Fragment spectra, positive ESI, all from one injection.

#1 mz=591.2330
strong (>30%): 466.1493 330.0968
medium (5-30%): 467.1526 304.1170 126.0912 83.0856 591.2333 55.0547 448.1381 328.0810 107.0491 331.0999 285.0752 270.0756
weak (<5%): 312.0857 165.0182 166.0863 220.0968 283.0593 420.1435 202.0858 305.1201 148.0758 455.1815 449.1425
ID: Fragments with one fitting formula: 83.0856 C6H11+, 55.0547 C4H7+. Observed at 235 s.

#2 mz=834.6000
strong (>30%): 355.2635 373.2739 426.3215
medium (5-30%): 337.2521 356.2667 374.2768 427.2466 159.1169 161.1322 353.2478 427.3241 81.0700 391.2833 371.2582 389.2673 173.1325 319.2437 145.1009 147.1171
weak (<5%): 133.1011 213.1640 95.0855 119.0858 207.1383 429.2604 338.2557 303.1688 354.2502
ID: Fragments with one fitting formula: 173.1325 C13H17+, 161.1322 C12H17+, 159.1169 C12H15+, 147.1171 C11H15+, 145.1009 C11H13+, 81.0700 C6H9+. Observed at 236 s.

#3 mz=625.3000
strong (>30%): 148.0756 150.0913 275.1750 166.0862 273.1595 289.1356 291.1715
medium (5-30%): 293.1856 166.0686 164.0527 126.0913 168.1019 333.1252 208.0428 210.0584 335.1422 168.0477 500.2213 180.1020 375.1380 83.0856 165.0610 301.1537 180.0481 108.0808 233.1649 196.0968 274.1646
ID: Likely formula C33H44N4O6S ([M+H]+, ion C33H45N4O6S+). Likely class: Tetrapyrroles and derivatives. Observed at 240 s.
Peak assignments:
500.2213 = C26H34N3O5S+
375.1380 = C19H23N2O4S+
293.1856 = C16H25N2O3+
291.1715 = C16H23N2O3+
289.1356 = C16H21N2OS+
275.1750 = C16H23N2O2+
273.1595 = C16H21N2O2+
233.1649 = C14H21N2O+
210.0584 = C10H12NO2S+
208.0428 = C10H10NO2S+
196.0968 = C10H14NO3+
180.1020 = C10H14NO2+
180.0481 = C9H10NOS+
168.1019 = C9H14NO2+
168.0477 = C8H10NOS+
166.0862 = C9H12NO2+
166.0686 = C9H12NS+
164.0527 = C9H10NS+
150.0913 = C9H12NO+
148.0756 = C9H10NO+
126.0913 = C7H12NO+
108.0808 = C7H10N+
83.0856 = C6H11+

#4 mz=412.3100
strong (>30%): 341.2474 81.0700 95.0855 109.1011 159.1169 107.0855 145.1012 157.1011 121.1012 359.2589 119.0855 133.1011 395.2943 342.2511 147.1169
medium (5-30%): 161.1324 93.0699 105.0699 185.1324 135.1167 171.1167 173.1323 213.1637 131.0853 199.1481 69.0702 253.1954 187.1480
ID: Fragments with one fitting formula: 173.1323 C13H17+, 171.1167 C13H15+, 161.1324 C12H17+, 159.1169 C12H15+, 157.1011 C12H13+, 147.1169 C11H15+, 145.1012 C11H13+, 135.1167 C10H15+, 133.1011 C10H13+, 131.0853 C10H11+, 119.0855 C9H11+, 109.1011 C8H13+, 107.0855 C8H11+, 105.0699 C8H9+, 95.0855 C7H11+, 93.0699 C7H9+, 81.0700 C6H9+, 69.0702 C5H9+. Observed at 240 s.

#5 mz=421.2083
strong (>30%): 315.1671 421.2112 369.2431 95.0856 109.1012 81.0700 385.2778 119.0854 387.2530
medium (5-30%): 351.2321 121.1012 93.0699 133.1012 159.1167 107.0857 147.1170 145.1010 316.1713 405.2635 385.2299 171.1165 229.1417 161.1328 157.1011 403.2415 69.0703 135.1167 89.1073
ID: Likely formula C23H30N2O4 ([M+Na]+, ion C23H30N2NaO4+). This ion alone may not settle the call. Observed at 240 s.
Peak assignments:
421.2112 = C23H30N2NaO4+ precursor
315.1671 = C16H24N2NaO3+
229.1417 = C10H22NaO4+
171.1165 = C13H15+
161.1328 = C12H17+
159.1167 = C12H15+
157.1011 = C12H13+
147.1170 = C11H15+
145.1010 = C11H13+
135.1167 = C10H15+
133.1012 = C10H13+
119.0854 = C9H11+
109.1012 = C8H13+
107.0857 = C8H11+
95.0856 = C7H11+
93.0699 = C7H9+
89.1073 = C4H13N2+
81.0700 = C6H9+
69.0703 = C5H9+

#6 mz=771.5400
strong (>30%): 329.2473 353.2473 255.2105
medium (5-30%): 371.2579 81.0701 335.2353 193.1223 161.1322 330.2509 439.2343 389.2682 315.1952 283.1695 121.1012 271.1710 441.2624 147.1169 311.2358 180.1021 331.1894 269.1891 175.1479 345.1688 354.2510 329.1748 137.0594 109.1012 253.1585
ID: Fragments with one fitting formula: 161.1322 C12H17+, 147.1169 C11H15+, 109.1012 C8H13+, 81.0701 C6H9+. Observed at 241 s.

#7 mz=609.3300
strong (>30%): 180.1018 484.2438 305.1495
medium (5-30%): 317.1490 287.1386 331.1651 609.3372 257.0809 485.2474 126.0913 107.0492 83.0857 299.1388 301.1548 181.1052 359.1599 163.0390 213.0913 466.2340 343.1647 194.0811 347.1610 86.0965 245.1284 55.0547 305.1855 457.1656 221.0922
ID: Likely formula C33H44N4O7 ([M+H]+, ion C33H45N4O7+). A better scan would help confirm this. Observed at 243 s.
Peak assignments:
484.2438 = C26H34N3O6+
466.2340 = C26H32N3O5+
359.1599 = C19H23N2O5+
347.1610 = C18H23N2O5+
343.1647 = C19H23N2O4+
331.1651 = C18H23N2O4+
317.1490 = C17H21N2O4+
305.1855 = C17H25N2O3+
305.1495 = C16H21N2O4+
301.1548 = C17H21N2O3+
299.1388 = C17H19N2O3+
287.1386 = C16H19N2O3+
245.1284 = C14H17N2O2+
221.0922 = C11H13N2O3+
213.0913 = C14H13O2+
194.0811 = C10H12NO3+
180.1018 = C10H14NO2+
163.0390 = C9H7O3+
126.0913 = C7H12NO+
107.0492 = C7H7O+
86.0965 = C5H12N+
83.0857 = C6H11+
55.0547 = C4H7+

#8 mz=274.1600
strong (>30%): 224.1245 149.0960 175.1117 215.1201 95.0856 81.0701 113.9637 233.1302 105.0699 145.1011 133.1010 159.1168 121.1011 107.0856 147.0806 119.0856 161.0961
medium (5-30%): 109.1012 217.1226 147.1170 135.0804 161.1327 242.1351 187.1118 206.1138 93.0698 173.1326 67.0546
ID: Mass differences fit CH4O to 242.1351. Fragments with one fitting formula: 109.1012 C8H13+, 107.0856 C8H11+, 95.0856 C7H11+, 93.0698 C7H9+, 81.0701 C6H9+, 67.0546 C5H7+. Observed at 245 s.

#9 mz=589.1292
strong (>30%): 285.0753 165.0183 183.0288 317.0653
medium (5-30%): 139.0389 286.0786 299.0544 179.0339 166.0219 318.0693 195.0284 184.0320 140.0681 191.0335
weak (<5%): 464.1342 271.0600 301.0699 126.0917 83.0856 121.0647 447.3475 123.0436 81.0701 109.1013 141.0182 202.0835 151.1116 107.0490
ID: Ranked ion formulas (unconfirmed): C26H25N2O14+ (97% of fragment height). Observed at 246 s.

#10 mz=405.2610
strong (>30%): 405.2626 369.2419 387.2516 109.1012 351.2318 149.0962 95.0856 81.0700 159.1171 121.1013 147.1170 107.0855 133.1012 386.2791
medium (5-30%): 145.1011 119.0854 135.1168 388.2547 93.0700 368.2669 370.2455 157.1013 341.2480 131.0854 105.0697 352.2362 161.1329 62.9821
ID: Likely formula C24H36O5 ([M+H]+, ion C24H37O5+). Likely class: Steroids and steroid derivatives. A better scan would help confirm this. Observed at 249 s.
Peak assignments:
405.2626 = C24H37O5+ precursor
387.2516 = C24H35O4+ loss of H2O
369.2419 = C24H33O3+ loss of 2 H2O
351.2318 = C24H31O2+ loss of 3 H2O
341.2480 = C23H33O2+ loss of CH2O2 + H2O
161.1329 = C12H17+
159.1171 = C12H15+
157.1013 = C12H13+
149.0962 = C10H13O+
147.1170 = C11H15+
145.1011 = C11H13+
135.1168 = C10H15+
133.1012 = C10H13+
131.0854 = C10H11+
119.0854 = C9H11+
109.1012 = C8H13+
107.0855 = C8H11+
105.0697 = C8H9+
95.0856 = C7H11+
93.0700 = C7H9+
81.0700 = C6H9+
Chance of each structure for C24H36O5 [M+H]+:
2beta,3beta-Dihydroxy-6-oxo-5alpha-chol-7-en-24-oic acid, CC(CCC(=O)O)C1CCC2C3=CC(=O)C4CC(O)C(O)CC4(C)C3CCC21C 7%
6,7-diketolithocholic acid, CC(CCC(=O)O)C1CCC2C3C(=O)C(=O)C4CC(O)CCC4(C)C3CCC12C 6%
3alpha-Hydroxy-1,7-dioxo-5beta-cholan-24-oic Acid, CC(CCC(=O)O)C1CCC2C3C(=O)CC4CC(O)CC(=O)C4(C)C3CCC12C 4%
other 83%

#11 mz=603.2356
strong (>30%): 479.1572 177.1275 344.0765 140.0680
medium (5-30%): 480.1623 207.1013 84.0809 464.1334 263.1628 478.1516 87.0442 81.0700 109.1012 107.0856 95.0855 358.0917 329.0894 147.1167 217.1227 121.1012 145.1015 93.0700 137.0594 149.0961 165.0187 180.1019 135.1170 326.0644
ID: Fragments with one fitting formula: 147.1167 C11H15+, 145.1015 C11H13+, 135.1170 C10H15+, 109.1012 C8H13+, 107.0856 C8H11+, 95.0855 C7H11+, 93.0700 C7H9+, 87.0442 C4H7O2+, 84.0809 C5H10N+, 81.0700 C6H9+. Observed at 250 s.

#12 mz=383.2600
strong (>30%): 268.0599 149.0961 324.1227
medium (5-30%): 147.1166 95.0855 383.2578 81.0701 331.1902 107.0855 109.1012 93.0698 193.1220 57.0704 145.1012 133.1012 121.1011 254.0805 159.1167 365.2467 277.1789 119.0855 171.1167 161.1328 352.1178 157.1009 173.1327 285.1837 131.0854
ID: Fragments with one fitting formula: 173.1327 C13H17+, 171.1167 C13H15+, 161.1328 C12H17+, 159.1167 C12H15+, 157.1009 C12H13+, 147.1166 C11H15+, 145.1012 C11H13+, 133.1012 C10H13+, 131.0854 C10H11+, 119.0855 C9H11+, 109.1012 C8H13+, 107.0855 C8H11+, 95.0855 C7H11+, 93.0698 C7H9+, 81.0701 C6H9+, 57.0704 C4H9+. Observed at 251 s.

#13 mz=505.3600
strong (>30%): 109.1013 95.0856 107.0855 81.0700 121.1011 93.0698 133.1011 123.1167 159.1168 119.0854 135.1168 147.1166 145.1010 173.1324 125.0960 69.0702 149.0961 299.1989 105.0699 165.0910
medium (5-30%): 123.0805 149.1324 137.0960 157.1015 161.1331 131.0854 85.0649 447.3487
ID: Fragments with one fitting formula: 173.1324 C13H17+, 161.1331 C12H17+, 159.1168 C12H15+, 157.1015 C12H13+, 149.1324 C11H17+, 147.1166 C11H15+, 145.1010 C11H13+, 135.1168 C10H15+, 133.1011 C10H13+, 131.0854 C10H11+, 123.1167 C9H15+, 119.0854 C9H11+, 109.1013 C8H13+, 107.0855 C8H11+, 105.0699 C8H9+, 95.0856 C7H11+, 93.0698 C7H9+, 81.0700 C6H9+, 69.0702 C5H9+. Observed at 251 s.

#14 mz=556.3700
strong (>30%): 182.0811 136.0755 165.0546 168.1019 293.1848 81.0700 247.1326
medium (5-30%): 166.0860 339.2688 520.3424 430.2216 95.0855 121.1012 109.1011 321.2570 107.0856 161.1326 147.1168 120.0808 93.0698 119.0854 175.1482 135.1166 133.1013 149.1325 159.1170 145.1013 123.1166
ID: Ion formula probably C27H50N5O7+. This spectrum alone may not be enough to confirm it. Observed at 253 s.
Peak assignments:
339.2688 = C24H35O+
321.2570 = C24H33+
247.1326 = C15H19O3+
182.0811 = C9H12NO3+
175.1482 = C13H19+
168.1019 = C9H14NO2+
166.0860 = C9H12NO2+
165.0546 = C9H9O3+
161.1326 = C12H17+
159.1170 = C12H15+
149.1325 = C11H17+
147.1168 = C11H15+
145.1013 = C11H13+
136.0755 = C8H10NO+
135.1166 = C10H15+
133.1013 = C10H13+
123.1166 = C9H15+
120.0808 = C8H10N+
119.0854 = C9H11+
109.1011 = C8H13+
107.0856 = C8H11+
95.0855 = C7H11+
93.0698 = C7H9+
81.0700 = C6H9+

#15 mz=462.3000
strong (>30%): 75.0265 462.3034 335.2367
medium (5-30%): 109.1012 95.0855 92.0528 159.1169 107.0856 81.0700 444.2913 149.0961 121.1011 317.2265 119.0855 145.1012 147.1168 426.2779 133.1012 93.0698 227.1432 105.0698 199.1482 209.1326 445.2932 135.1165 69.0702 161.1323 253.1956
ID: Ion formula probably C27H44NO3S+. Observed at 253 s.
Peak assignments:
462.3034 = C27H44NO3S+ precursor
444.2913 = C27H42NO2S+ loss of H2O
335.2367 = C24H31O+
317.2265 = C24H29+
253.1956 = C19H25+
227.1432 = C16H19O+
209.1326 = C16H17+
199.1482 = C15H19+
161.1323 = C12H17+
159.1169 = C12H15+
149.0961 = C10H13O+
147.1168 = C11H15+
145.1012 = C11H13+
135.1165 = C10H15+
133.1012 = C10H13+
119.0855 = C9H11+
109.1012 = C8H13+
107.0856 = C8H11+
105.0698 = C8H9+
95.0855 = C7H11+
93.0698 = C7H9+
92.0528 = C3H10NS+
81.0700 = C6H9+
75.0265 = C3H7S+
69.0702 = C5H9+
Chance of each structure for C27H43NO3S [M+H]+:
CSCCNC(=O)CCC(C)C1CCC2C3C(=O)CC4CC(=O)CCC4(C)C3CCC12C (in silico) 18%
other 82%

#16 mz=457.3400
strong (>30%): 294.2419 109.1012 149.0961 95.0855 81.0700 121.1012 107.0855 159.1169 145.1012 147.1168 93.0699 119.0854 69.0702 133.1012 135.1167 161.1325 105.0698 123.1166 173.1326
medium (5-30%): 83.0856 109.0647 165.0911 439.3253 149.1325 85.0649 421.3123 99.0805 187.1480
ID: Fragments with one fitting formula: 173.1326 C13H17+, 161.1325 C12H17+, 159.1169 C12H15+, 149.1325 C11H17+, 147.1168 C11H15+, 145.1012 C11H13+, 135.1167 C10H15+, 133.1012 C10H13+, 123.1166 C9H15+, 119.0854 C9H11+, 109.1012 C8H13+, 107.0855 C8H11+, 105.0698 C8H9+, 95.0855 C7H11+, 93.0699 C7H9+, 83.0856 C6H11+, 81.0700 C6H9+, 69.0702 C5H9+. Ranked ion formulas (unconfirmed): C28H45N2O3+ (100% of fragment height). Observed at 254 s.

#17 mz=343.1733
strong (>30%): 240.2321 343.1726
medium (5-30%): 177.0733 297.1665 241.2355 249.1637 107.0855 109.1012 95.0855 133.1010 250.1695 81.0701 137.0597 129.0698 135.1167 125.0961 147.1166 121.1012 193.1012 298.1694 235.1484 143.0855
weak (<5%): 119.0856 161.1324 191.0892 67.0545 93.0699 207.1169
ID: Fragments with one fitting formula: 147.1166 C11H15+, 143.0855 C11H11+, 135.1167 C10H15+, 133.1010 C10H13+, 129.0698 C10H9+, 109.1012 C8H13+, 107.0855 C8H11+, 95.0855 C7H11+, 81.0701 C6H9+. Observed at 256 s.

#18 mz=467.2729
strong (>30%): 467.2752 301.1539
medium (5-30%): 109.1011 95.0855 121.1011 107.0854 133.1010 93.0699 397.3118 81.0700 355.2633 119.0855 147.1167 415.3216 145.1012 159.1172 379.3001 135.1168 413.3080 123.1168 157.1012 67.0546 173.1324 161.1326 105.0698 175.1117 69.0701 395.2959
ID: Fragments with one fitting formula: 173.1324 C13H17+, 161.1326 C12H17+, 159.1172 C12H15+, 157.1012 C12H13+, 147.1167 C11H15+, 145.1012 C11H13+, 135.1168 C10H15+, 133.1010 C10H13+, 123.1168 C9H15+, 119.0855 C9H11+, 109.1011 C8H13+, 107.0854 C8H11+, 105.0698 C8H9+, 95.0855 C7H11+, 93.0699 C7H9+, 81.0700 C6H9+, 69.0701 C5H9+, 67.0546 C5H7+. Observed at 258 s.

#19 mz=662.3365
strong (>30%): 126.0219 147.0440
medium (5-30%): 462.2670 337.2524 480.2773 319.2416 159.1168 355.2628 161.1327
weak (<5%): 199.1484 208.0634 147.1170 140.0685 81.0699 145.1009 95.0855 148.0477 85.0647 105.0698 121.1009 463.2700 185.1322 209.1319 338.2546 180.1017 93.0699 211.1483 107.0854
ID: Likely formula C35H51NO9S ([M+H]+, ion C35H52NO9S+). Likely class: Steroids and steroid derivatives. Observed at 259 s.
Peak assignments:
355.2628 = C24H35O2+
337.2524 = C24H33O+
319.2416 = C24H31+
208.0634 = C7H14NO4S+
199.1484 = C15H19+
161.1327 = C12H17+
159.1168 = C12H15+
147.1170 = C11H15+
147.0440 = C9H7O2+
126.0219 = C2H8NO3S+

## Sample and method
Organism: Rattus norvegicus
Instrument: Q Exactive
Material: feces
Study: ONR RatStudy
